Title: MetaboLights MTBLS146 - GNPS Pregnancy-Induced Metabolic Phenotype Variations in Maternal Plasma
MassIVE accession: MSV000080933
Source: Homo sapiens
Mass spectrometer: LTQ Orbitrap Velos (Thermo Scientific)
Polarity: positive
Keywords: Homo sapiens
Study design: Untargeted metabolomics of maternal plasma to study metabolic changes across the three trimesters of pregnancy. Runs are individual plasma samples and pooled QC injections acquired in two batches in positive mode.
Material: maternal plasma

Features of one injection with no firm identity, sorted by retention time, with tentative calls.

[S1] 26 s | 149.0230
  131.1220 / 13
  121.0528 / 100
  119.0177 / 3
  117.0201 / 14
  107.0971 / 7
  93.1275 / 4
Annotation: Best ion formula, uncertain: C8H5O3+. A better scan would help confirm this. Some main peaks are unassigned, so the spectrum may be mixed.

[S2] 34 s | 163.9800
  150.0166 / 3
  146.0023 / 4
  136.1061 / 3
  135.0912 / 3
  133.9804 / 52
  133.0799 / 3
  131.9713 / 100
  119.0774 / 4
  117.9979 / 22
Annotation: Reads as inorganic or metal-containing ion. A better scan would help confirm this.

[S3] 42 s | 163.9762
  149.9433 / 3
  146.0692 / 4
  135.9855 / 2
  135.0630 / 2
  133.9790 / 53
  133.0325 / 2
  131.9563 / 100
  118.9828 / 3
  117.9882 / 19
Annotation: Reads as inorganic or metal-containing ion. A better scan would help confirm this.

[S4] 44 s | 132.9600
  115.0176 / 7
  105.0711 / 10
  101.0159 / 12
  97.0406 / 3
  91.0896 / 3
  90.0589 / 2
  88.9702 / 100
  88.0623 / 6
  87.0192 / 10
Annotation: Reads as inorganic or metal-containing ion. A better scan would help confirm this.

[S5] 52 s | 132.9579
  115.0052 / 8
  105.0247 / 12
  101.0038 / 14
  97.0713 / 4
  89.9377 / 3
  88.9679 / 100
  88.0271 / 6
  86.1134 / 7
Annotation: Reads as inorganic or metal-containing ion. A better scan would help confirm this.

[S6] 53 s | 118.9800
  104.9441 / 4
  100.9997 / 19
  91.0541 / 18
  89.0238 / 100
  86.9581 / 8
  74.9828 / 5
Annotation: Reads as inorganic or metal-containing ion. A better scan would help confirm this.

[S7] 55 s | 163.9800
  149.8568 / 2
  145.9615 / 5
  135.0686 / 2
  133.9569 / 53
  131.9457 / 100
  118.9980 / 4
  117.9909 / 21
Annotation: Likely iron adduct ion: FeC6H6NO+. A better scan would help confirm this.

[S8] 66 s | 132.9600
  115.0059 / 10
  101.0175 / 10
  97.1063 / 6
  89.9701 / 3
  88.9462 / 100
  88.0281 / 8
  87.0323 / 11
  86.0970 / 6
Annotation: Reads as inorganic or metal-containing ion. A better scan would help confirm this.

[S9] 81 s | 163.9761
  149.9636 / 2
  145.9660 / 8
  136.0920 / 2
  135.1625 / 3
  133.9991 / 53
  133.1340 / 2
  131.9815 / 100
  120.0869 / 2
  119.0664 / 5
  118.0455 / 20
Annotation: Reads as inorganic or metal-containing ion. A better scan would help confirm this.

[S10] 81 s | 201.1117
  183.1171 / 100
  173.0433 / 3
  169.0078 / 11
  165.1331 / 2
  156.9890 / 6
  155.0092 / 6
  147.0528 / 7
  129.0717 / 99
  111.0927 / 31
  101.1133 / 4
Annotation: Best ion formula, uncertain: C10H17O4+. A better scan would help confirm this. Some main peaks are unassigned, so the spectrum may be mixed.

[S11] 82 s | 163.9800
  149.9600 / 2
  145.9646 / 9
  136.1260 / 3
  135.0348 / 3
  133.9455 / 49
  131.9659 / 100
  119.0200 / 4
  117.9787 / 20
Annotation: Reads as inorganic or metal-containing ion. A better scan would help confirm this.

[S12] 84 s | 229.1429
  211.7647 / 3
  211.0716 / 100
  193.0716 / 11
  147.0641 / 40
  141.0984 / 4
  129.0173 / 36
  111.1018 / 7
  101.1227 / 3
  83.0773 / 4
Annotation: Composition C12H21O4+; not identified further. A better scan would help confirm this. Some main peaks are unassigned, so the spectrum may be mixed.

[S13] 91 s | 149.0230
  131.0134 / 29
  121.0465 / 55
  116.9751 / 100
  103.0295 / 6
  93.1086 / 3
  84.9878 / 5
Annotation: Best ion formula, uncertain: C8H5O3+. A better scan would help confirm this. Some main peaks are unassigned, so the spectrum may be mixed.

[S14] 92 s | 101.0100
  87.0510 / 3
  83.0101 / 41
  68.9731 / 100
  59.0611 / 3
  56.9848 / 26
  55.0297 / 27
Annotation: Reads as inorganic or metal-containing ion. A better scan would help confirm this.

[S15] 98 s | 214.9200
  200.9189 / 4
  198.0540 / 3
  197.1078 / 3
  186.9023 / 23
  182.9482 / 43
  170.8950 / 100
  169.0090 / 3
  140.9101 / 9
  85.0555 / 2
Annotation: Reads as inorganic or metal-containing ion. A better scan would help confirm this.
